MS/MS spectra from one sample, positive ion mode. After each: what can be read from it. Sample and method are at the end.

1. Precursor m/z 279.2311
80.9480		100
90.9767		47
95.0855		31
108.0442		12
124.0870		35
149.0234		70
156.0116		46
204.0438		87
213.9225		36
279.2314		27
Ion formula C18H31O2+; adduct and structure open. A better scan would help confirm this. Some main peaks are unassigned, so the spectrum may be mixed. Retention 290 s.

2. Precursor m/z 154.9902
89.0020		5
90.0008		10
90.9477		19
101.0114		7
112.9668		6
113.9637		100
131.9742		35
Reads as inorganic or metal-containing ion. Retention 289 s.

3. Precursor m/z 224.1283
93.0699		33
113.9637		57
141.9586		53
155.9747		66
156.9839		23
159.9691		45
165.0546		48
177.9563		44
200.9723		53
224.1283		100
Ion formula C12H18NO3+; adduct and structure open. A better scan would help confirm this. Some main peaks are unassigned, so the spectrum may be mixed. Retention 289 s.

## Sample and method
Mass spectrometer: Q Exactive
Method: C18 UHPLC, Q Exactive, positive mode
Run type: blank
Dataset: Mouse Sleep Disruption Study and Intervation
Tags: Sleep Disruption
